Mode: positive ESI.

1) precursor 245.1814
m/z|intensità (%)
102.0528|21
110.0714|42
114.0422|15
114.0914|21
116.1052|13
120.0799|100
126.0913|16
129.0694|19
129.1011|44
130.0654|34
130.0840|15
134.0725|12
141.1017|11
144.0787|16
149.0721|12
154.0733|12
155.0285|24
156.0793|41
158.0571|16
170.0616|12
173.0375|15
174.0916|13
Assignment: By mass alone: 102.0528 C4H8NO2+. Retention time: 2.4 min.

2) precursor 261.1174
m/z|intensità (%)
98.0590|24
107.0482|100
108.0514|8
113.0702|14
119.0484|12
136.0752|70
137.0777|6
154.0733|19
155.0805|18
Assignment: Formula candidates: C9H17N4O5+ 0.19. Retention time: 2.4 min.

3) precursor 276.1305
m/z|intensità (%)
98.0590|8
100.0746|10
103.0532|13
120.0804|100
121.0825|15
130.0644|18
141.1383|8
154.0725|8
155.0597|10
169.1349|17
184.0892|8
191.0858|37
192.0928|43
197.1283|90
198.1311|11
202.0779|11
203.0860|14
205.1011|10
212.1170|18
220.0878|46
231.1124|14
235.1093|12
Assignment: Ion formula probably C14H18N3O3+. A better scan would help confirm this. Retention time: 2.2 min.

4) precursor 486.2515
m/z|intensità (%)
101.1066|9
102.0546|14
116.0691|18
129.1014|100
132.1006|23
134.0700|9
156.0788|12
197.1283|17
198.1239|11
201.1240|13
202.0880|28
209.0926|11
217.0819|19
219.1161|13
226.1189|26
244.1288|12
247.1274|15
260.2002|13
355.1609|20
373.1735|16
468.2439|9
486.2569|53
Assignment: Ion formula probably C21H36N5O8+. A better scan would help confirm this. Retention time: 2.4 min.
Fragment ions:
  486.2569 precursor
  468.2439 C21H34N5O7+
  260.2002 C17H26NO+
  247.1274 C10H19N2O5+
  219.1161 C17H15+
  217.0819 C8H13N2O5+
  197.1283 C10H17N2O2+
  156.0788 C11H10N+
  134.0700 C7H8N3+
  132.1006 C6H14NO2+
  116.0691 C5H10NO2+
  102.0546 C4H8NO2+
  101.1066 C5H13N2+

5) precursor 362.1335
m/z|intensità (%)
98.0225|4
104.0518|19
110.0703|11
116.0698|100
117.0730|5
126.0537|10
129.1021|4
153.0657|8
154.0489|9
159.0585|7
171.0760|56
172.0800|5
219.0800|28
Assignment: Tentatively Asp-Met-Pro, CSCCC(NC(=O)C(N)CC(=O)O)C(=O)N1CCCC1C(=O)O or a related isomer (C14H23N3O6S, [M+H]+). Retention time: 2.5 min.
Structure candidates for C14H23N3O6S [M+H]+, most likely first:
  Asp-Met-Pro, CSCCC(NC(=O)C(N)CC(=O)O)C(=O)N1CCCC1C(=O)O, p=0.41
  Met-Asp-Pro, CSCCC(N)C(=O)NC(CC(=O)O)C(=O)N1CCCC1C(=O)O, p=0.04
  other, p=0.55
Fragment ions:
  171.0760 C7H11N2O3+
  159.0585 C6H11N2OS+
  154.0489 C7H8NO3+
  153.0657 C7H9N2O2+
  126.0537 C6H8NO2+
  116.0698 C5H10NO2+
  110.0703 C5H8N3+
  104.0518 C4H10NS+
  98.0225 C4H4NO2+

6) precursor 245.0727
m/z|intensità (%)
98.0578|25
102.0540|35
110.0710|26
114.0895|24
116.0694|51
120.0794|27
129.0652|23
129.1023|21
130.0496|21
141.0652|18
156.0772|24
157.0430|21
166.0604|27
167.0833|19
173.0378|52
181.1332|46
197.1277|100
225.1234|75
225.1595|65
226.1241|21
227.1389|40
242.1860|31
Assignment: By mass alone: 116.0694 C5H10NO2+, 102.0540 C4H8NO2+. Retention time: 2.1 min.

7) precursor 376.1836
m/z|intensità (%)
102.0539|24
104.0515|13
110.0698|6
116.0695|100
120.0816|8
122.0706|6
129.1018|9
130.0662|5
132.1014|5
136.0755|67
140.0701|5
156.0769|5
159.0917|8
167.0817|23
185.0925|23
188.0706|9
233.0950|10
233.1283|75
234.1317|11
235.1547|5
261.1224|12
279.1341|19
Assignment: Tentatively Pro-Tyr-Pro, O=C(NC(Cc1ccc(O)cc1)C(=O)N1CCCC1C(=O)O)C1CCCN1 or a related isomer (C19H25N3O5, [M+H]+). Retention time: 3.4 min.
Structure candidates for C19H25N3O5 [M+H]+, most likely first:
  Pro-Tyr-Pro, O=C(NC(Cc1ccc(O)cc1)C(=O)N1CCCC1C(=O)O)C1CCCN1, p=0.57
  Tyr-Pro-Pro, NC(Cc1ccc(O)cc1)C(=O)N1CCCC1C(=O)N1CCCC1C(=O)O, p=0.08
  other, p=0.35
Fragment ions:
  279.1341 C14H19N2O4+
  261.1224 C14H17N2O3+
  233.1283 C13H17N2O2+
  233.0950 C17H13O+
  188.0706 C11H10NO2+
  185.0925 C8H13N2O3+
  167.0817 C8H11N2O2+
  159.0917 C10H11N2+
  156.0769 C6H10N3O2+
  140.0701 C7H10NO2+
  136.0755 C8H10NO+
  132.1014 C6H14NO2+
  130.0662 C9H8N+
  122.0706 C6H8N3+
  120.0816 C8H10N+
  116.0695 C5H10NO2+
  110.0698 C5H8N3+
  102.0539 C4H8NO2+

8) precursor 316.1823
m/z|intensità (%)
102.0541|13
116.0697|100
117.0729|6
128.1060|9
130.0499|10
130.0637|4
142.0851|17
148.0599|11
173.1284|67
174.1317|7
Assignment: Likely formula C14H25N3O5 ([M+H]+, ion C14H26N3O5+). Class: Carboxylic acids and derivatives. Retention time: 3.5 min.
Structure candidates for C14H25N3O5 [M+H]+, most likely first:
  Thr-Val-Pro, CC(C)C(NC(=O)C(N)C(C)O)C(=O)N1CCCC1C(=O)O, p=0.13
  Ser-Ile-Pro, CCC(C)C(NC(=O)C(N)CO)C(=O)N1CCCC1C(=O)O, p=0.08
  Ser-Leu-Pro, CC(C)CC(NC(=O)C(N)CO)C(=O)N1CCCC1C(=O)O, p=0.04
  other, p=0.75
Fragment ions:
  173.1284 C8H17N2O2+
  148.0599 C5H10NO4+
  142.0851 C7H12NO2+
  130.0637 C9H8N+
  130.0499 C5H8NO3+
  128.1060 C7H14NO+
  116.0697 C5H10NO2+
  102.0541 C4H8NO2+

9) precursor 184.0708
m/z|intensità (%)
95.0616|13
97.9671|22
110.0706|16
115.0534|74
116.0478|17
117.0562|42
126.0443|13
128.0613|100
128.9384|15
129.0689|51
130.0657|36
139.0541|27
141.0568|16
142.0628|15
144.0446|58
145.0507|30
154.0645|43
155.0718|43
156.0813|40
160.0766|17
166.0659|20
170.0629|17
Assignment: Precursor loses C2H2O3 to 110.0706. By mass alone: 95.0616 C5H7N2+. Retention time: 2.5 min.

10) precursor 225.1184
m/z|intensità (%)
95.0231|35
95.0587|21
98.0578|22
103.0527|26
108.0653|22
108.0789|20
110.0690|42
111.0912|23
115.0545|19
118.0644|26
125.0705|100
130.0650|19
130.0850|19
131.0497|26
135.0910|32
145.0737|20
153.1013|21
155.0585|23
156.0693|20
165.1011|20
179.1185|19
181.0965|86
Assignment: No confident match or formula. Retention time: 3.6 min.

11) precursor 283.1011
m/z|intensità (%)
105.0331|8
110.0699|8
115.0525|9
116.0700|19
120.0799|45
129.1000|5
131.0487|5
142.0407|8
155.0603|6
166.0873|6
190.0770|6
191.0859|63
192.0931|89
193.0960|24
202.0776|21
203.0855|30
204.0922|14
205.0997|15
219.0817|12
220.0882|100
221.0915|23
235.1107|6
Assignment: Ion formula C14H16N2NaO3+; adduct and structure open. Another ion of the same compound would help confirm this. Some main peaks are unassigned, so the spectrum may be mixed. Retention time: 2.3 min.

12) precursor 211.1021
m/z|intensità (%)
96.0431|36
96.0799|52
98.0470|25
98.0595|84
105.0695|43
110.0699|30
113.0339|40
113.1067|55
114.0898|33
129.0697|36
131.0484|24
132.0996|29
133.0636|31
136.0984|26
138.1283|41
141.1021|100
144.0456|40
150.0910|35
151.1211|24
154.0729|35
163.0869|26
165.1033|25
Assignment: By mass alone: 138.1283 C9H16N+. Retention time: 2.2 min.

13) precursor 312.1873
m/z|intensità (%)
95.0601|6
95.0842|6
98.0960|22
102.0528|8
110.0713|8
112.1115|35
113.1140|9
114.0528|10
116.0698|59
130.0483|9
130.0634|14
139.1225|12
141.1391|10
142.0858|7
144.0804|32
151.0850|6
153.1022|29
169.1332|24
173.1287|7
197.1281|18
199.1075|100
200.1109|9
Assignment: By mass alone: 141.1391 C8H17N2+, 116.0698 C5H10NO2+, 112.1115 C7H14N+, 102.0528 C4H8NO2+, 98.0960 C6H12N+. Retention time: 2.5 min.

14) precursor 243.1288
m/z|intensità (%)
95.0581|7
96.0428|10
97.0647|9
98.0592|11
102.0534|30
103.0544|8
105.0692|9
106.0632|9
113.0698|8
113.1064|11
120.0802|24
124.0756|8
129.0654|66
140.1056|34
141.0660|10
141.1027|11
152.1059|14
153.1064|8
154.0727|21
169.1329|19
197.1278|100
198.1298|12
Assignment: By mass alone: 113.1064 C6H13N2+, 102.0534 C4H8NO2+. Retention time: 3.3 min.

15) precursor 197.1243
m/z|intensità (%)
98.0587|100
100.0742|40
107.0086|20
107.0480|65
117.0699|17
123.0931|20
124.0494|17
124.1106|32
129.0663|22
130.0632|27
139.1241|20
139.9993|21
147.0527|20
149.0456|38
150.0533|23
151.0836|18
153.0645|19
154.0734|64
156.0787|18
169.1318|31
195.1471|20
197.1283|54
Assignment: Precursor loses C2H6O to 151.0836. Retention time: 3.4 min.

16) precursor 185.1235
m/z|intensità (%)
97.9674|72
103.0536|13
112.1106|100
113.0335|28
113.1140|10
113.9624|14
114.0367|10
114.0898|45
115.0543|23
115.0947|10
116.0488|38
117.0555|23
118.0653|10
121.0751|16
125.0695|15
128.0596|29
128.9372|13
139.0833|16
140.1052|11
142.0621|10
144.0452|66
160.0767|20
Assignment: Precursor loses C2H6O to 139.0833. By mass alone: 112.1106 C7H14N+. Retention time: 3.3 min.

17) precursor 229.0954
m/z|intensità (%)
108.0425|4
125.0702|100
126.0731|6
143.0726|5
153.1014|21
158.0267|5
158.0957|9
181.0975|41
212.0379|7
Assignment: Formula candidates: C13H13N2O2+ 0.71. Under C13H13N2O2+: assigned ions: 158.0957 C11H12N+, 125.0702 C6H9N2O+, 108.0425 C6H6NO+. Retention time: 3.2 min.

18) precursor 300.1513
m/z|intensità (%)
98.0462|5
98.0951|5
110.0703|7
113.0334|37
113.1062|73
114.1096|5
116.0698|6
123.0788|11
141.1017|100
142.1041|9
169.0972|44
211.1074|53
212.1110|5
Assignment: By mass alone: 116.0698 C5H10NO2+, 113.1062 C6H13N2+. Retention time: 3.5 min.

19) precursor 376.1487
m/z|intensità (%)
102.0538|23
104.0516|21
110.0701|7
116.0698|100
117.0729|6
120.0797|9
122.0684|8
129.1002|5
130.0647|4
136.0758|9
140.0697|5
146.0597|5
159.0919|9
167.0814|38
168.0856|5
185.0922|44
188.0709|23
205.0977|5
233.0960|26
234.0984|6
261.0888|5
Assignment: Likely formula C15H25N3O6S ([M+H]+, ion C15H26N3O6S+). Class: Carboxylic acids and derivatives. Retention time: 3.6 min.
Structure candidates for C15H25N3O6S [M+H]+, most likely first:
  Glu-Met-Pro, CSCCC(NC(=O)C(N)CCC(=O)O)C(=O)N1CCCC1C(=O)O, p=0.43
  other, p=0.57
Fragment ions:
  261.0888 C10H17N2O4S+
  185.0922 C8H13N2O3+
  167.0814 C8H11N2O2+
  159.0919 C10H11N2+
  146.0597 C9H8NO+
  140.0697 C7H10NO2+
  136.0758 C8H10NO+
  130.0647 C9H8N+
  120.0797 C8H10N+
  116.0698 C5H10NO2+
  110.0701 C5H8N3+
  104.0516 C4H10NS+
  102.0538 C4H8NO2+

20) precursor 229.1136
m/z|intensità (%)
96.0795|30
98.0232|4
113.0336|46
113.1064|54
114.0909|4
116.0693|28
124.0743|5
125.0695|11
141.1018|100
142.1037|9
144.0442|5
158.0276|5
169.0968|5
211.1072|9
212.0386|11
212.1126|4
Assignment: By mass alone: 116.0693 C5H10NO2+, 113.1064 C6H13N2+. Retention time: 2.2 min.

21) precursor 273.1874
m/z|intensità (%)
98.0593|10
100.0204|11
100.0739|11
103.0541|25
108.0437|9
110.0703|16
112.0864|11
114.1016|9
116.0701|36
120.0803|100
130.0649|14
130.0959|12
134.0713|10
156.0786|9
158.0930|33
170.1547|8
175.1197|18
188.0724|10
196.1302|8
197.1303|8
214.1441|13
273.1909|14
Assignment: By mass alone: 103.0541 C8H7+. Formula candidates: C12H25N4O3+ 0.35. Retention time: 3.6 min.

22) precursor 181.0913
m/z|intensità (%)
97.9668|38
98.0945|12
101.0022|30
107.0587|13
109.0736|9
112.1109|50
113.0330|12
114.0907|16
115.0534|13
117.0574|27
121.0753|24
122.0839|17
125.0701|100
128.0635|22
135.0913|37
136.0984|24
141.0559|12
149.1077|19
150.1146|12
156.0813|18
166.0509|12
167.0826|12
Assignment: By mass alone: 98.0945 C6H12N+. Retention time: 3.3 min.

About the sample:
Source: Photorhabdus or Xenorhabdus
MS platform: impact
Preparation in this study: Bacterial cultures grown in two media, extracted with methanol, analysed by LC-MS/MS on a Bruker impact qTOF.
Method: Bruker impact qTOF LC-MS/MS
Material: bacterial culture extract
Extract: methanol
Data set: PhotoXeno Thai screen
Tags: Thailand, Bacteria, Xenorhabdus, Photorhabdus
